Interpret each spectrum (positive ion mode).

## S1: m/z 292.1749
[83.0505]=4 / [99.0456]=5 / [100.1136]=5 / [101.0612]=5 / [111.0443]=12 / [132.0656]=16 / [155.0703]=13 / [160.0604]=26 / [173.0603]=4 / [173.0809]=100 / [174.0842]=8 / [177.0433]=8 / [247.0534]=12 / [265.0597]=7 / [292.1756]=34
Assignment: Small ions: 132.0656 C5H10NO3+. Ranked ion formulas (unconfirmed): C13H26NO6+ 0.49. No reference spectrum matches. RT 35 s.

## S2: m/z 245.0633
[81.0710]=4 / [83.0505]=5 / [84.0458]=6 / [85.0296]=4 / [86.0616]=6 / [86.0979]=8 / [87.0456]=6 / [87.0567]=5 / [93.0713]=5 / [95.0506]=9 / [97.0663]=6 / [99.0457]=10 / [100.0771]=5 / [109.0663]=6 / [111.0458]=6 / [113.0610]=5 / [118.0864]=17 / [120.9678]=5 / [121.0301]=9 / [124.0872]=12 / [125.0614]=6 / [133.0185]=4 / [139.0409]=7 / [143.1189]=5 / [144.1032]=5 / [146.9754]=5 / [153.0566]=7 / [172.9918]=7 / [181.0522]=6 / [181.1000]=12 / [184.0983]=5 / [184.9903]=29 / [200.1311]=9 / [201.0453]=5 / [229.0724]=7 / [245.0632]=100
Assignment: No formula scored well. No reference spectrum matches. RT 35 s.

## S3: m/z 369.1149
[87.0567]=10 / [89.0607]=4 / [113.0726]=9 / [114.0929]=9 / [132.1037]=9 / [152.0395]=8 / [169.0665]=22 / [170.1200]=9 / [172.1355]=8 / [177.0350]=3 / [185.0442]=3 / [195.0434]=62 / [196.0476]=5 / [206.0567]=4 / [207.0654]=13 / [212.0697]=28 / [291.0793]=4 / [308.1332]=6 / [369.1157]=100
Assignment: Ion formula probably C15H22NaO9+. This scan alone may not settle the call. RT 44 s.

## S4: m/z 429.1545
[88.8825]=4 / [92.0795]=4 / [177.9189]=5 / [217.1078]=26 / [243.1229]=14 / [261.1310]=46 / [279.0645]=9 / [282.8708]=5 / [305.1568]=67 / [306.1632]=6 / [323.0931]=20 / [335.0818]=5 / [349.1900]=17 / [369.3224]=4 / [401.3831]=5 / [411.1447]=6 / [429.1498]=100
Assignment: Losses from the precursor: HPO3 to 349.1900. No formula scored well. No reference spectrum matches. RT 51 s.

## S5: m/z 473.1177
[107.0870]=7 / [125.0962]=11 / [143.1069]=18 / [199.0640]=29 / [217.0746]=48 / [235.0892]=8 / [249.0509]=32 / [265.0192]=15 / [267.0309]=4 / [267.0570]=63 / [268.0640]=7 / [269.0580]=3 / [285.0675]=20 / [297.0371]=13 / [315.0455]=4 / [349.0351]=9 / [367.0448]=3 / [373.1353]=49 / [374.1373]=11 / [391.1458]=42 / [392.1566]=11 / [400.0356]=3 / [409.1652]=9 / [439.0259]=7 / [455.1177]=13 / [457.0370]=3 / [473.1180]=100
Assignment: Small ions: 143.1069 C8H15O2+. Ranked ion formulas (unconfirmed): C14H27N4O10P2+ 0.09. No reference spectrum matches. RT 57 s.

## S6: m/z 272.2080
[87.0446]=5 "C4H7O2+" / [87.0558]=5 "C3H7N2O+" / [100.1125]=16 "C6H14N+" / [113.0712]=51 "C5H9N2O+" / [117.1389]=20 "C6H17N2+" / [130.0976]=100 "C5H12N3O+" / [131.1016]=5 / [143.1178]=8 "C7H15N2O+" / [156.0767]=20 "C6H10N3O2+" / [272.2081]=37 "C12H26N5O2+ precursor"
Assignment: Ion formula probably C12H26N5O2+. RT 58 s.

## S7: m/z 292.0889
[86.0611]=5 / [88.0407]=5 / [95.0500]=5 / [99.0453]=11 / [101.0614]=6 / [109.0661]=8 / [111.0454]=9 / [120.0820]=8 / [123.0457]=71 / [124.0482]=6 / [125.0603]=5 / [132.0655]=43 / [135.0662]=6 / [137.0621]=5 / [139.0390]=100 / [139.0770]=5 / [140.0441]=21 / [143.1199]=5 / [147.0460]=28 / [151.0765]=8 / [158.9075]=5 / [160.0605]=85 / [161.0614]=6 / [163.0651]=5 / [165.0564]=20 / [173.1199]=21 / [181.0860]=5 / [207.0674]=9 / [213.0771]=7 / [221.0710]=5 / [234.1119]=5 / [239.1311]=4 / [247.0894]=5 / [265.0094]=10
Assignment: Ion formula probably C15H15O6+. The selected precursor is its M+1 isotope peak. RT 61 s.

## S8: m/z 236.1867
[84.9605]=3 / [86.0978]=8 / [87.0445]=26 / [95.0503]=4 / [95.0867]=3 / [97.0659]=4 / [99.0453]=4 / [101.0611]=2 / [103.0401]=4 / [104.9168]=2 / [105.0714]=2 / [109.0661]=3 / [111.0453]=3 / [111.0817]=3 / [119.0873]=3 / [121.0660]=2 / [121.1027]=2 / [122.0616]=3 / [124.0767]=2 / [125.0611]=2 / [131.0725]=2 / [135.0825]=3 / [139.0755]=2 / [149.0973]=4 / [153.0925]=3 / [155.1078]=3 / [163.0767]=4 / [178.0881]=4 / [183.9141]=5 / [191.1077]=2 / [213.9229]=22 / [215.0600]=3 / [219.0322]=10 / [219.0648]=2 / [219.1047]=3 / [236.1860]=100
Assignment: No formula scored well. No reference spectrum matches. RT 73 s.

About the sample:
Listed for the study as a whole: Homo sapiens, environmental samples
Instrument: Orbitrap (Q-Exactive)
Study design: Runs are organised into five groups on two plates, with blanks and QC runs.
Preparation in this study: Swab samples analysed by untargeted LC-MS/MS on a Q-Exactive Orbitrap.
Material: swab
